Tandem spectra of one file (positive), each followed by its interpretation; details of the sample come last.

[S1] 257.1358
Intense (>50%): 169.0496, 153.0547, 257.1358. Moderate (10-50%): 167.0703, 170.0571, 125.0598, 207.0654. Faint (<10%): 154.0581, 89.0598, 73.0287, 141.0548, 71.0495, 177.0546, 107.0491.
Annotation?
Best ion formula, uncertain: C11H22NaO5+. This ion alone may not settle the call. Retention 0.5 min.

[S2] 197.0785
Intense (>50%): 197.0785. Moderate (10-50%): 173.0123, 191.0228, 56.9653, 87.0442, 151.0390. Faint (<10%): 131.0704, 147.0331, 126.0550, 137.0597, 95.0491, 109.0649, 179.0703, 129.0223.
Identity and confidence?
Best ion formula, uncertain: C8H14NaO4+. A better scan would help confirm this. Retention 0.5 min.

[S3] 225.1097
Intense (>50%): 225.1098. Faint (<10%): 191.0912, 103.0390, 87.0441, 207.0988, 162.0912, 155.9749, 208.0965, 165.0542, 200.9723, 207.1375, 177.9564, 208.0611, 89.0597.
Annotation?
C10H18NaO4+; most likely C10H18O4 as [M+Na]+. No structure assigned. Retention 0.6 min.

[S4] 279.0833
Intense (>50%): 279.0833 [precursor]. Moderate (10-50%): 149.0234 [C8H5O3+ (loss of C4H11NaO3)]. Faint (<10%): 192.0401 [C8H9NaO4+•], 191.0314 [C8H8NaO4+ (loss of C4H8O2)], 109.0647 [C7H9O+ (loss of C5H7NaO5)], 213.9221, 111.0436 [C6H7O2+ (loss of C6H9NaO4)], 57.0704 [C4H9+], 99.0441 [C5H7O2+ (loss of C7H9NaO4)], 113.0594 [C6H9O2+ (loss of C6H7NaO4)], 204.0426, 95.0492 [C6H7O+ (loss of C6H9NaO5)], 73.0280 [C3H5O2+], 101.0597 [C5H9O2+ (loss of C7H7NaO4)].
Which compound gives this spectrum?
Best ion formula, uncertain: C12H16NaO6+. Retention 0.6 min.

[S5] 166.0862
Intense (>50%): 120.0807 [C8H10N+ phenylalanine immonium], 84.9598. Moderate (10-50%): 105.0335 [C7H5O+ (loss of C2H7NO)], 102.9703. Faint (<10%): 121.0841, 166.0860 [precursor], 109.0648 [C7H9O+ (loss of C2H3NO)], 143.9968, 120.9808, 107.0855 [C8H11+ (loss of CHNO2)], 107.0491, 131.0491, 85.0649, 149.0597.
Best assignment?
[M+H]+ of C9H11NO2, probably Phenylalanine, NC(Cc1ccccc1)C(=O)O. Retention 0.6 min.
Ranked candidates for C9H11NO2 [M+H]+: Phenylalanine, NC(Cc1ccccc1)C(=O)O, p=0.82; other, p=0.18

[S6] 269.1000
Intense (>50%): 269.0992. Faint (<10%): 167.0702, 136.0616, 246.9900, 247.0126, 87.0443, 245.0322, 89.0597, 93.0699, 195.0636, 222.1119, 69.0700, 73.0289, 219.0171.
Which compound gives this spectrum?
By mass alone: 93.0699 C7H9+, 89.0597 C4H9O2+, 87.0443 C4H7O2+, 73.0289 C3H5O2+, 69.0700 C5H9+. Often a marker: 89.0597 (polyethylene glycol unit); isomers are possible. Retention 0.6 min.

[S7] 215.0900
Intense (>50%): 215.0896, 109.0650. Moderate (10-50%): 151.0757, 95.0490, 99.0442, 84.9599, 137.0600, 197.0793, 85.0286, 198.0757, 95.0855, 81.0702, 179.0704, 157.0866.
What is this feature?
Precursor loses H2O to 197.0793. By mass alone: 95.0855 C7H11+, 85.0286 C4H5O2+, 81.0702 C6H9+. Retention 0.6 min.

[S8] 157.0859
Intense (>50%): 125.0025, 97.0648 [C6H9O+ (loss of C2H4O2)], 111.0804 [C7H11O+ (loss of CH2O2)], 139.0753 [C8H11O2+ (loss of H2O)], 99.0440 [C5H7O2+ (loss of C3H6O)], 106.9919. Moderate (10-50%): 69.0702 [C5H9+ (loss of C3H4O3)], 111.0442 [C6H7O2+ (loss of C2H6O)], 97.0077, 115.0753 [C6H11O2+ (loss of C2H2O)], 71.0494 [C4H7O+ (loss of C4H6O2)], 83.0493 [C5H7O+ (loss of C3H6O2)], 97.0285 [C5H5O2+ (loss of C3H8O)], 93.0700 [C7H9+ (loss of CH2O2 + H2O)].
What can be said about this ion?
C8H13O3+; most likely C8H12O3 as [M+H]+. No structure assigned. Retention 0.6 min.
Ranked candidates for C8H12O3 [M+H]+: 6-(2-oxopropyl)oxan-2-one, CC(=O)CC1CCCC(=O)O1, p=0.04; 5-butanoyloxolan-2-one, CCCC(=O)C1CCC(=O)O1, p=0.04; 3-(3-oxobutyl)oxolan-2-one, CC(=O)CCC1CCOC1=O, p=0.03; other, p=0.89

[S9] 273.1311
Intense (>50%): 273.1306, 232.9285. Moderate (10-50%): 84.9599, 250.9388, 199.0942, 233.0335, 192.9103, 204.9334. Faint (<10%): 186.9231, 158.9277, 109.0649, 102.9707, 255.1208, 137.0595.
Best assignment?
Composition C11H22NaO6+; not identified further. A better scan would help confirm this. Retention 0.6 min.

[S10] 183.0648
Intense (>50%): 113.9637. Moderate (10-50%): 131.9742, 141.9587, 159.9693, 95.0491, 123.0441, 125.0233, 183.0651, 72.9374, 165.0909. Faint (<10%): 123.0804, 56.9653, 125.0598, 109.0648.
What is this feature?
C9H11O4+; most likely C9H10O4 as [M+H]+. No structure assigned. Much of the strong signal is not assigned to this ion. Retention 0.6 min.

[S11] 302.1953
Intense (>50%): 302.1953 [precursor], 202.1072 [C9H16NO4+ (loss of C6H12O)]. Moderate (10-50%): 169.0494, 162.0762 [C6H12NO4+ (loss of C9H16O)], 145.0496 [C6H9O4+ from *CCOC(=O)CCC(=O)O], 89.0234 [C3H5O3+]. Faint (<10%): 203.1099, 151.0389 [C8H7O3+ (loss of C7H21NO2)], 85.0648 [C5H9O+], 145.0858 [C7H13O3+ (loss of C8H15NO2)], 57.0703 [C4H9+], 81.0700 [C6H9+], 123.1167 [C9H15+ (loss of C6H13NO5)], 84.0811.
Identity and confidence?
[M+H]+ of C15H27NO5, probably CC1(C)CC(O)CC(C)(C)N1CCOC(=O)CCC(=O)O. Retention 0.6 min.
Ranked candidates for C15H27NO5 [M+H]+: CC1(C)CC(O)CC(C)(C)N1CCOC(=O)CCC(=O)O, p=0.70; other, p=0.30

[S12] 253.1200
Intense (>50%): 253.1198 [precursor], 139.0502 [C6H7N2O2+ (loss of C6H10O2)]. Moderate (10-50%): 97.0648 [C6H9O+ (loss of C6H8N2O3)], 87.0442 [C4H7O2+ (loss of C8H10N2O2)], 189.0070. Faint (<10%): 69.0702 [C5H9+ (loss of C7H8N2O4)], 73.0651 [C4H9O+ (loss of C8H8N2O3)], 207.0179, 162.0912 [C10H12NO+ (loss of C2H5NO3)], 57.0705 [C4H9+ (loss of C8H8N2O4)], 121.0393 [C6H5N2O+ (loss of C6H12O3)], 235.1084 [C12H15N2O3+ (loss of H2O)], 140.0540, 236.0902.
What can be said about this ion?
C12H17N2O4+; most likely C12H16N2O4 as [M+H]+. No structure assigned. Retention 0.6 min.

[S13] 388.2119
Intense (>50%): 146.0598 [C9H8NO+]. Moderate (10-50%): 163.0754 [C10H11O2+], 74.0967 [C4H12N+], 140.0687, 208.0601 [C10H10NO4+ (loss of C12H20O)]. Faint (<10%): 329.0863, 248.1695, 147.0621, 118.8339, 279.8704, 87.9695, 56.9660.
Which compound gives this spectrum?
Best ion formula, uncertain: C22H30NO5+. A better scan would help confirm this. Retention 0.6 min.

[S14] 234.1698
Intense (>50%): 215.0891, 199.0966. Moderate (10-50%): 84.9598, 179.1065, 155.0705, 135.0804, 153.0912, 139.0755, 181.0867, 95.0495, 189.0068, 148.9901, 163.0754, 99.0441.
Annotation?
C11H24NO4+; most likely C11H20O4 as [M+NH4]+. No structure assigned. Retention 0.6 min.

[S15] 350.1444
Intense (>50%): 225.0759 [C11H13O5+ (loss of C3H11NO4)], 167.0703 [C9H11O3+ (loss of C5H13NO6)], 269.1015 [C13H17O6+ (loss of CH7NO3)]. Moderate (10-50%): 226.0802, 90.9766. Faint (<10%): 149.0599 [C9H9O2+], 195.0651, 193.0489, 251.0909 [C13H15O5+ (loss of CH9NO4)], 287.7701, 207.0654 [C11H11O4+ (loss of C3H13NO5)], 153.0548 [C8H9O3+ (loss of C6H15NO6)], 270.1048, 306.3698.
Which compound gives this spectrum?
Best ion formula, uncertain: C14H24NO9+. Retention 0.6 min.

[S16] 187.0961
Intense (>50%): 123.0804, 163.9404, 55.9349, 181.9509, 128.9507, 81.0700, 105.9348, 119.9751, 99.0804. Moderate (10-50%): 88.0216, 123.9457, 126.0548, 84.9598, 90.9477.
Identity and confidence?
Precursor loses CH2O2 + H2O to 123.0804. By mass alone: 81.0700 C6H9+. Retention 0.6 min.

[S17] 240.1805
Intense (>50%): 195.1227 [C8H19O5+ (loss of C2H7N)], 89.0598 [C4H9O2+ (loss of C6H17NO3)]. Moderate (10-50%): 133.0859. Faint (<10%): 196.1261, 105.0335, 177.1122 [C8H17O4+ (loss of C2H9NO)], 163.0754, 107.0703 [C4H11O3+ from *OCCOCCO], 151.0965 [C6H15O4+ from *OCCOCCOCCO], 59.0496, 90.0631.
Best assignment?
[M+NH4]+ of C10H22O5, probably 3,6,9,12-Tetraoxatetradecan-1-ol, CCOCCOCCOCCOCCO. Class: Organooxygen compounds. Retention 0.6 min.
Ranked candidates for C10H22O5 [M+NH4]+: 3,6,9,12-Tetraoxatetradecan-1-ol, CCOCCOCCOCCOCCO, p=0.73; other, p=0.27

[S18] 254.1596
Intense (>50%): 209.1019 [C8H17O6+ (loss of C2H7N)], 163.0965 [C7H15O4+ (loss of C3H9NO2)], 87.0441 [C4H7O2+ (loss of C6H17NO4)]. Moderate (10-50%): 103.0387 [C4H7O3+ (loss of C6H17NO3)], 165.0884, 213.9225, 139.0502, 191.0914 [C8H15O5+ (loss of C2H9NO)], 237.0747, 180.9901, 213.0068, 89.0597 [C4H9O2+ (loss of C6H15NO4)], 69.0702 [C5H9+ (loss of C5H15NO6)], 107.0854 [C8H11+ (loss of C2H13NO6)].
What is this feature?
C10H24NO6+; most likely C10H20O6 as [M+NH4]+. No structure assigned. Retention 0.6 min.

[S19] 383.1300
Intense (>50%): 383.1312 [precursor]. Moderate (10-50%): 127.0390 [C6H7O3+]. Faint (<10%): 103.0391 [C4H7O3+], 140.0680, 85.0284 [C4H5O2+], 97.0282 [C5H5O2+], 145.0494 [C6H9O4+], 73.0286 [C3H5O2+], 237.0748, 82.9367, 128.0425, 302.9855.
Which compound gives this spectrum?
Best ion formula, uncertain: C16H24NaO9+. A better scan would help confirm this. Retention 0.7 min.

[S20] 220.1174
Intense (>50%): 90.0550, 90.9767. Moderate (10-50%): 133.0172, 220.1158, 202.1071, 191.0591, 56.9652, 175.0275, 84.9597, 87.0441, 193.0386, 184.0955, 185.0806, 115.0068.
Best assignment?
[M+H]+ of C9H17NO5; probably pantothenic acid, CC(C)(CO)C(O)C(=O)NCCC(=O)O or a near isomer. Retention 0.7 min.

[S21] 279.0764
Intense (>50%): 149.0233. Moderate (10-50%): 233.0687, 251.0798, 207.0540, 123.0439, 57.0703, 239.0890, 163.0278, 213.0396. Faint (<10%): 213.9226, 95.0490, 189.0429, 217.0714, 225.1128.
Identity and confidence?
By mass alone: 57.0703 C4H9+. Retention 0.7 min.

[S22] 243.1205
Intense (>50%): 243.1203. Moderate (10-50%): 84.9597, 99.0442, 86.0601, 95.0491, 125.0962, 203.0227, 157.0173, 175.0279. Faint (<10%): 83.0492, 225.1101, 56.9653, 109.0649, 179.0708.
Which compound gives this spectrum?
Best ion formula, uncertain: C10H20NaO5+. This ion alone may not settle the call. Retention 0.7 min.

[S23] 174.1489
Intense (>50%): 174.1489 [precursor], 74.0603 [C3H8NO+ (loss of C6H12O)]. Moderate (10-50%): 87.0441 [C4H7O2+ (loss of C5H13N)], 150.0143. Faint (<10%): 97.0648 [C6H9O+ (loss of C3H11NO)], 99.0441, 155.1064, 123.1170, 122.0193, 118.0861 [C5H12NO2+ (loss of C4H8)], 115.0753 [C6H11O2+ (loss of C3H9N)], 157.0496, 111.0804 [C7H11O+ (loss of C2H9NO)], 127.0752.
Identity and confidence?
Tentatively CC1(C)CC(O)CC(C)(C)N1O (C9H19NO2, [M+H]+). Retention 0.7 min.
Ranked candidates for C9H19NO2 [M+H]+: CC1(C)CC(O)CC(C)(C)N1O, p=0.55; 3,3,7,7-tetramethyloxazepan-5-ol, CC1(C)CC(O)CC(C)(C)ON1, p=0.03; other, p=0.42

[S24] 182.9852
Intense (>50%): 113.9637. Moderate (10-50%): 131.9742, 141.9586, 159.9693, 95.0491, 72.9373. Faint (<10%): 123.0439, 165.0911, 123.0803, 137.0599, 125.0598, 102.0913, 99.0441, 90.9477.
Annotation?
Probably not a sample metabolite as such: iron adduct ion, FeC5H7N2O2+. A better scan would help confirm this. Retention 0.7 min.

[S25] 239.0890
Intense (>50%): 239.0889 [precursor], 105.0335 [C7H5O+ (loss of C3H11NaO4)], 163.0753 [C10H11O2+ (loss of H5NaO3)]. Moderate (10-50%): 59.0496 [C3H7O+ (loss of C7H9NaO4)], 195.1227, 89.0597 [C4H9O2+ (loss of C6H7NaO3)], 133.0858 [C6H13O3+ (loss of C4H3NaO2)]. Faint (<10%): 164.0789, 181.0471 [C7H10NaO4+ (loss of C3H6O)], 221.0786 [C10H14NaO4+ (loss of H2O)], 106.0368, 215.0226, 149.0601 [C9H9O2+ (loss of CH7NaO3)], 177.1118.
Annotation?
Best ion formula, uncertain: C10H16NaO5+. A better scan would help confirm this. Retention 0.7 min.

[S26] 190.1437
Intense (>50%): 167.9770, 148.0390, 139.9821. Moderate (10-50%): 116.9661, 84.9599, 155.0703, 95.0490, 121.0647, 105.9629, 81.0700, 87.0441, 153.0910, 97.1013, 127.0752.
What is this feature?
C9H20NO3+; most likely C9H16O3 as [M+NH4]+. No structure assigned. Much of the strong signal is not assigned to this ion. Retention 0.7 min.

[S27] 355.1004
Intense (>50%): 355.1001 [precursor]. Moderate (10-50%): 192.0395 [C8H9NaO4+•], 193.0472 [C8H10NaO4+ (loss of C6H10O5)], 140.0686. Faint (<10%): 185.0415 [C6H10NaO5+ (loss of C8H10O4)], 73.0287 [C3H5O2+], 89.0595 [C4H9O2+], 324.0811, 177.0150 [C7H6NaO4+ (loss of C7H14O5)], 259.7363, 59.0494 [C3H7O+].
Best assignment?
C14H20NaO9+; most likely C14H20O9 as [M+Na]+. No structure assigned. Retention 0.7 min.
Ranked candidates for C14H20O9 [M+Na]+: Leonuriside A, COc1cc(O)cc(OC)c1OC1OC(CO)C(O)C(O)C1O, p=0.08; Koaburaside, COc1cc(OC2OC(CO)C(O)C(O)C2O)cc(OC)c1O, p=0.05; other, p=0.87

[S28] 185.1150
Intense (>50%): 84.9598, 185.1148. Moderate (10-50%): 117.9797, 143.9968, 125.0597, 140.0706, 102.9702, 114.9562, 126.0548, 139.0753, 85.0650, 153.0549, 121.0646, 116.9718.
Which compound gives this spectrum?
No confident match or formula. Retention 0.7 min.

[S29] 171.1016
Intense (>50%): 148.9771, 153.0911 [C9H13O2+ (loss of H2O)], 111.0805 [C7H11O+ (loss of C2H4O2)], 89.0710. Moderate (10-50%): 130.9665, 121.0648 [C8H9O+ (loss of CH6O2)], 95.0492 [C6H7O+ (loss of C3H8O2)], 72.0447, 139.0392, 84.9598, 111.0441 [C6H7O2+ (loss of C3H8O)], 88.9526, 109.0647 [C7H9O+ (loss of C2H6O2)], 56.9653.
Which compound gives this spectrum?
C9H15O3+; most likely C9H14O3 as [M+H]+. No structure assigned. Retention 0.7 min.

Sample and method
Organism: Homo sapiens
Mass spectrometer: Q Exactive
Study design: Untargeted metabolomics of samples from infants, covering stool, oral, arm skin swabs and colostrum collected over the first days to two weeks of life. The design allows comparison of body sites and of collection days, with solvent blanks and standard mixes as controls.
Run details: time: day 2; extract: ethanol-water (9:1); method: C18 reverse phase, positive ESI, Q Exactive; material: arm skin swab
Repository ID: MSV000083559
